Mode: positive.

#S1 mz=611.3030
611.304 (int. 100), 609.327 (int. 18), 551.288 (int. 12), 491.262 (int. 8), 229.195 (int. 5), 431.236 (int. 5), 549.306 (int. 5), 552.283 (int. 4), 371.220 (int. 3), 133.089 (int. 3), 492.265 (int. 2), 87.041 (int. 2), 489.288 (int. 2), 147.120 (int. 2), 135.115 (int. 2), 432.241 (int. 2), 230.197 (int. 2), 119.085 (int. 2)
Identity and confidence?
Ion formula probably C29H48NaO12+. A better scan would help confirm this. Retention 6.0 min.

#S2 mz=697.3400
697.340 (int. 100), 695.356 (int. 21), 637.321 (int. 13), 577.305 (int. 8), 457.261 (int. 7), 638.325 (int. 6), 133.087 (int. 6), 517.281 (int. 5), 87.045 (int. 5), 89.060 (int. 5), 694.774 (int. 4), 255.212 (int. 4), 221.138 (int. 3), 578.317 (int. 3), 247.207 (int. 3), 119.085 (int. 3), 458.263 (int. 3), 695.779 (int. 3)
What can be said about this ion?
Ion formula probably C33H54NaO14+. A better scan would help confirm this. Retention 6.1 min.

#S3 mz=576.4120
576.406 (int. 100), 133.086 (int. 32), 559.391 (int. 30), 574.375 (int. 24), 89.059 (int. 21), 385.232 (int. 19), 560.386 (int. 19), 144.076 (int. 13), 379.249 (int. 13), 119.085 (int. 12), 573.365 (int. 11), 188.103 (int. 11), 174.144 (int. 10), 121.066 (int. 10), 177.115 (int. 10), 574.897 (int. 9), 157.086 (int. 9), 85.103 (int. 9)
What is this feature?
By mass alone: 157.086 C8H13O3+, 119.085 C9H11+, 89.059 C4H9O2+. Often a marker: 89.059 (polyethylene glycol unit); isomers are possible. Retention 6.0 min.

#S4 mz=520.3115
203.179 (int. 100) <C15H23+>, 443.264 (int. 43) <C23H39O8+ (C2H7NO2 lost)>, 147.117 (int. 19) <C11H15+>, 204.186 (int. 15) <C15H24+•>, 383.244 (int. 14) <C21H35O6+ (C4H11NO4 lost)>, 119.085 (int. 13) <C9H11+>, 161.133 (int. 12) <C12H17+>, 105.070 (int. 12) <C8H9+>, 133.100 (int. 10), 463.267 (int. 10), 323.227 (int. 9), 444.264 (int. 9), 441.287 (int. 8), 403.252 (int. 7), 263.201 (int. 7) <C17H27O2+>, 175.150 (int. 6), 454.170 (int. 6), 123.117 (int. 6) <C9H15+>
What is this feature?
Ion formula probably C25H46NO10+. Retention 6.1 min.

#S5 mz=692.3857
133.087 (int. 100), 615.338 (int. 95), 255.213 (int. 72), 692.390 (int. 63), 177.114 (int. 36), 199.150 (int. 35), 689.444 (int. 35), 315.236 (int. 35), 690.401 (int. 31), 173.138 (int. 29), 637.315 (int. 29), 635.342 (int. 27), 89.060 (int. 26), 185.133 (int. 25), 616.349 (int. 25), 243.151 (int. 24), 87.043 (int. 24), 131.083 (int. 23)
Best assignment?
By mass alone: 89.060 C4H9O2+, 87.043 C4H7O2+. Often a marker: 89.060 (polyethylene glycol unit); isomers are possible. Retention 6.1 min.

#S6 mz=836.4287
279.211 (int. 100) <C21H27+>, 339.235 (int. 78) <C16H35O7+>, 399.256 (int. 37) <C18H39O9+>, 781.366 (int. 37), 836.440 (int. 36), 280.213 (int. 28), 779.385 (int. 24), 759.367 (int. 23) <C36H57NO16+•>, 721.330 (int. 22), 482.268 (int. 20), 661.314 (int. 20), 737.504 (int. 19), 121.101 (int. 18) <C9H13+>, 157.104 (int. 17), 197.132 (int. 17) <C15H17+>, 131.085 (int. 17) <C10H11+>, 601.300 (int. 16), 760.390 (int. 16) <C33H62NO18+ (C6H4 lost)>
Annotation?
Ion formula probably C39H66NO18+. Another ion of the same compound would help confirm this. Retention 6.0 min.

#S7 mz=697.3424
697.342 (int. 100) <precursor>, 695.359 (int. 26), 637.318 (int. 16) <C31H50NaO12+ (C2H4O2 lost)>, 577.299 (int. 9), 517.282 (int. 7) <C22H45O13+ (C11H9NaO lost)>, 638.326 (int. 6), 397.235 (int. 6) <C23H34NaO4+>, 255.213 (int. 5), 635.340 (int. 4) <C32H52NaO11+ (CH2O3 lost)>, 694.778 (int. 4), 578.304 (int. 4), 457.249 (int. 3), 177.110 (int. 3), 575.324 (int. 3), 695.108 (int. 3), 89.059 (int. 3) <C4H9O2+>, 147.118 (int. 2), 171.139 (int. 2)
What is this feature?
Ion formula probably C33H54NaO14+. A better scan would help confirm this. Retention 6.1 min.

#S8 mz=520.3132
203.180 (int. 100) <C15H23+>, 443.266 (int. 50) <C23H39O8+ (C2H7NO2 lost)>, 147.116 (int. 34) <C11H15+>, 204.183 (int. 24), 444.270 (int. 21), 263.199 (int. 13) <C17H27O2+>, 383.234 (int. 10), 384.243 (int. 10), 463.276 (int. 9), 119.088 (int. 9), 121.100 (int. 8) <C9H13+>, 465.247 (int. 8), 149.133 (int. 8) <C11H17+>, 161.127 (int. 8), 321.241 (int. 8) <C20H33O3+ (C5H13NO7 lost)>, 93.068 (int. 7), 95.087 (int. 6), 381.265 (int. 6) <C22H37O5+ (C3H9NO5 lost)>
What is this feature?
Ion formula probably C25H46NO10+. Retention 6.1 min.

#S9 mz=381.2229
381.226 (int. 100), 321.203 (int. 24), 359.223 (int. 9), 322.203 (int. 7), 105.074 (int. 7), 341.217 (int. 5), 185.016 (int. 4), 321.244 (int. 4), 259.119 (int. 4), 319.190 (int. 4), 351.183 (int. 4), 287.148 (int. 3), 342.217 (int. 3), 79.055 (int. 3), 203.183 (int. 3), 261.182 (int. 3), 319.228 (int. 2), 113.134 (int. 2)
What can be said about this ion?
Ion formula probably C19H34NaO6+. A better scan would help confirm this. Retention 6.1 min.

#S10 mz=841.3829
841.389 (int. 100) <precursor>, 839.414 (int. 43), 781.361 (int. 23) <C39H50N8NaO8+ (C2H4O2 lost)>, 721.341 (int. 14), 782.359 (int. 14) <C40H51N6NaO9+•>, 779.370 (int. 12), 838.429 (int. 10), 171.116 (int. 10) <C13H15+>, 720.350 (int. 8), 541.280 (int. 8), 129.072 (int. 8), 279.214 (int. 8), 280.216 (int. 7), 481.262 (int. 7), 89.059 (int. 7), 760.380 (int. 7), 277.220 (int. 6), 601.300 (int. 6)
What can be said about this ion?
Ion formula probably C41H54N8NaO10+. A better scan would help confirm this. Retention 6.0 min.

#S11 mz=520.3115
203.178 (int. 100) <C15H23+>, 443.264 (int. 46) <C23H39O8+ (C2H7NO2 lost)>, 444.269 (int. 24) <C23H40O8+•>, 204.181 (int. 18), 119.085 (int. 16) <C9H11+>, 263.210 (int. 10), 147.117 (int. 10) <C11H15+>, 383.239 (int. 9), 381.267 (int. 9), 105.071 (int. 9), 441.286 (int. 8) <C24H41O7+ (CH5NO3 lost)>, 405.237 (int. 8), 221.191 (int. 8), 449.165 (int. 7), 445.273 (int. 6), 321.244 (int. 5), 93.070 (int. 5) <C7H9+>, 133.084 (int. 5)
Best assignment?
Ion formula probably C25H46NO10+. Retention 6.1 min.

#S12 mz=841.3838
841.384 (int. 100) <precursor>, 839.412 (int. 95), 781.368 (int. 38) <C41H49N8O8+ (H5NaO2 lost)>, 719.358 (int. 24), 721.341 (int. 24), 539.301 (int. 19), 779.391 (int. 18), 782.372 (int. 16), 601.287 (int. 15), 780.380 (int. 15), 599.321 (int. 13), 157.105 (int. 13) <C4H14N4NaO+>, 481.260 (int. 13), 177.109 (int. 13), 201.167 (int. 11), 719.446 (int. 11), 199.143 (int. 10) <C10H19N2O2+>, 339.236 (int. 9)
Which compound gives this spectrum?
Ion formula probably C41H54N8NaO10+. A better scan would help confirm this. Retention 6.0 min.

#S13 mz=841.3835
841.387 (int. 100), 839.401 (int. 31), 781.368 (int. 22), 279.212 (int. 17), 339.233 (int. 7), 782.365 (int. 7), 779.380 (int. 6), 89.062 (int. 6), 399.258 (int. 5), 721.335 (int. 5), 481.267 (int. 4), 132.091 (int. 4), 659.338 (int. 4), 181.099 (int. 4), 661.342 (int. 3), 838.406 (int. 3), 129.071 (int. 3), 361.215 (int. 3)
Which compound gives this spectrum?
Ion formula probably C41H54N8NaO10+. A better scan would help confirm this. Retention 6.0 min.

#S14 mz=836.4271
279.211 (int. 100) <C21H27+>, 339.228 (int. 81), 759.383 (int. 65) <C37H59O16+ (C2H7NO2 lost)>, 223.146 (int. 52) <C17H19+>, 781.362 (int. 51), 155.086 (int. 42) <C12H11+>, 599.322 (int. 35) <C27H51O14+>, 143.085 (int. 34) <C11H11+>, 340.242 (int. 34), 171.117 (int. 33) <C13H15+>, 199.150 (int. 29), 779.393 (int. 28) <C36H61NO17+•>, 167.083 (int. 28), 659.349 (int. 28) <C29H55O16+ (C10H11NO2 lost)>, 157.104 (int. 27), 399.255 (int. 25) <C28H33NO+•>, 760.380 (int. 23), 210.140 (int. 22) <C16H18+•>
Best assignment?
Ion formula probably C39H66NO18+. Another ion of the same compound would help confirm this. Retention 6.0 min.

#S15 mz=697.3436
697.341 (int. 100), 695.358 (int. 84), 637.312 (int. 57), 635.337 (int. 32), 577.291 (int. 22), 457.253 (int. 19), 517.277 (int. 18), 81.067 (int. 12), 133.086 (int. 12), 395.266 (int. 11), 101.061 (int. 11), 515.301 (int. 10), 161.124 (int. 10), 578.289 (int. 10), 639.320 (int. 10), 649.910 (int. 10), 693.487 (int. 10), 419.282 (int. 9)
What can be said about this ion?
Ion formula probably C33H54NaO14+. A better scan would help confirm this. Retention 6.0 min.

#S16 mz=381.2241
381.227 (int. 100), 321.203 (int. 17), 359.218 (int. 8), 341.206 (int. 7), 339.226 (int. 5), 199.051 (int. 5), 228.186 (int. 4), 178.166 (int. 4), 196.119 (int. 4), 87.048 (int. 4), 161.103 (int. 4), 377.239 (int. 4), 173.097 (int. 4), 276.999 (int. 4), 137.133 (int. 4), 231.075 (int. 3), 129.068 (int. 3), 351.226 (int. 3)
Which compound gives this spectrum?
Ion formula probably C19H34NaO6+. A better scan would help confirm this. Retention 6.1 min.

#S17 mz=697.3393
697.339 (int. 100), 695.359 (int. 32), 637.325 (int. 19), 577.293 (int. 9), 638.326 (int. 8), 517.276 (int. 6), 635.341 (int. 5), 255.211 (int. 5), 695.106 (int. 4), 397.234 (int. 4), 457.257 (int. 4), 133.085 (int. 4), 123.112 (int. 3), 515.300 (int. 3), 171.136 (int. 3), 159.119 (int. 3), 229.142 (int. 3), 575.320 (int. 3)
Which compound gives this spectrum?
Ion formula probably C33H54NaO14+. A better scan would help confirm this. Retention 6.1 min.

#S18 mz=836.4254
279.213 (int. 100), 339.232 (int. 84) <C23H31O2+>, 836.427 (int. 65) <precursor>, 759.384 (int. 61) <C33H61NO18+•>, 781.364 (int. 54), 721.338 (int. 49) <C37H53O14+ (C2H13NO4 lost)>, 760.373 (int. 32) <C36H58NO16+ (C3H8O2 lost)>, 181.102 (int. 29) <C14H13+>, 399.254 (int. 29) <C25H35O4+>, 340.235 (int. 25), 133.089 (int. 24), 183.115 (int. 23) <C14H15+>, 129.072 (int. 23), 250.180 (int. 22) <C15H24NO2+>, 223.153 (int. 21) <C10H23O5+>, 199.145 (int. 21), 119.088 (int. 20), 661.304 (int. 19) <C31H49O15+ (C8H17NO3 lost)>
Identity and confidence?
Ion formula probably C39H66NO18+. Another ion of the same compound would help confirm this. Retention 6.0 min.

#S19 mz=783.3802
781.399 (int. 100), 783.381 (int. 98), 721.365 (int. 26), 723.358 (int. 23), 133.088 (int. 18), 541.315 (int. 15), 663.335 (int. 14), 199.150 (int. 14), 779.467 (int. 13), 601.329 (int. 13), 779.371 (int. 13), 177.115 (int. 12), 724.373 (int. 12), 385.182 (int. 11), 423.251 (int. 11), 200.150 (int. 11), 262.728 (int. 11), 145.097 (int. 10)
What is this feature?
Mass differences fit C2H4O2 to 723.358. By mass alone: 145.097 C6H13N2O2+. Retention 6.1 min.

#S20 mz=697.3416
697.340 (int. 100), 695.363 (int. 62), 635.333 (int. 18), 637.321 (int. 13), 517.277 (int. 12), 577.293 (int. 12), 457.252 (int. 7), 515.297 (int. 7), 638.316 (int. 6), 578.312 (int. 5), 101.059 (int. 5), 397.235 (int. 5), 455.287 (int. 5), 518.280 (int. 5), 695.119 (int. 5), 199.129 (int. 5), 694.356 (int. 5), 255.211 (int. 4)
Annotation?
Ion formula probably C33H54NaO14+. A better scan would help confirm this. Retention 6.0 min.

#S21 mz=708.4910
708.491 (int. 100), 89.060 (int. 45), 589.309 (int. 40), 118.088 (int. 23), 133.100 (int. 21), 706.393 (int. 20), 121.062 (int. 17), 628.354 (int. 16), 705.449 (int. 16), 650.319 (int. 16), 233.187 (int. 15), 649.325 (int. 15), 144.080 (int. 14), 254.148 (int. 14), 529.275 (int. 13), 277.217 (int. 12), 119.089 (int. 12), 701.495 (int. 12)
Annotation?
By mass alone: 144.080 C10H10N+, 89.060 C4H9O2+. Often a marker: 89.060 (polyethylene glycol unit); isomers are possible. Retention 6.0 min.

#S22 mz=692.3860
615.338 (int. 100) <C31H51O12+ (C2H7NO2 lost)>, 635.341 (int. 55), 692.388 (int. 54) <precursor>, 315.234 (int. 45), 255.213 (int. 43), 313.253 (int. 42) <C22H33O+>, 616.357 (int. 42), 689.455 (int. 42), 455.273 (int. 41), 159.117 (int. 39) <C12H15+>, 555.318 (int. 38), 495.300 (int. 38), 143.086 (int. 37) <C11H11+>, 173.133 (int. 35), 375.254 (int. 35), 157.104 (int. 33), 133.083 (int. 32), 457.255 (int. 31)
Which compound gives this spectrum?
Ion formula probably C33H58NO14+. A better scan would help confirm this. Retention 6.0 min.

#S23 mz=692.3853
255.211 (int. 100) <C19H27+>, 615.336 (int. 60) <C31H51O12+ (C2H7NO2 lost)>, 89.061 (int. 35), 133.086 (int. 35), 637.322 (int. 34), 159.117 (int. 31) <C12H15+>, 375.251 (int. 29) <C23H35O4+>, 689.438 (int. 28), 256.216 (int. 26), 692.387 (int. 26) <precursor>, 173.132 (int. 25) <C13H17+>, 199.146 (int. 24), 616.338 (int. 22), 555.319 (int. 21) <C32H45NO7+•>, 147.120 (int. 19), 613.360 (int. 19) <C32H53O11+ (CH5NO3 lost)>, 635.342 (int. 19), 213.162 (int. 18) <C16H21+>
What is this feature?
Ion formula probably C33H58NO14+. A better scan would help confirm this. Retention 6.1 min.

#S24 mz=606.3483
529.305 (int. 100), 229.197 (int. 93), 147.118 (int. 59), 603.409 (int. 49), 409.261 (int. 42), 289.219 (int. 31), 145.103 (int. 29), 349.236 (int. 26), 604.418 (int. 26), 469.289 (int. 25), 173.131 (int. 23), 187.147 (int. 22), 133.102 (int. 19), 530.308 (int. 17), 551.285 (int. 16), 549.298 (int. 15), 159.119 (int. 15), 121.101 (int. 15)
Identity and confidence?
The ion is C29H52NO12+. A better scan would help confirm this. Retention 6.0 min.

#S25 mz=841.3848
841.382 (int. 100) <precursor>, 839.400 (int. 40), 781.359 (int. 19) <C39H50N8NaO8+ (C2H4O2 lost)>, 279.209 (int. 18), 721.339 (int. 10), 780.379 (int. 9), 779.393 (int. 8), 340.241 (int. 8), 838.453 (int. 8), 661.319 (int. 7), 541.281 (int. 7), 839.305 (int. 6), 722.339 (int. 6), 837.429 (int. 6), 339.229 (int. 6), 481.259 (int. 5), 109.101 (int. 5) <C8H13+>, 121.102 (int. 5) <C9H13+>
Annotation?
Ion formula probably C41H54N8NaO10+. A better scan would help confirm this. Retention 6.0 min.

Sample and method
Source: Homo sapiens
Instrument: maXis
Study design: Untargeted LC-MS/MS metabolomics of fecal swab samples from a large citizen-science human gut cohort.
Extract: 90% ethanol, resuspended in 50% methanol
Material: feces
Project: AmericanGut3K dataset
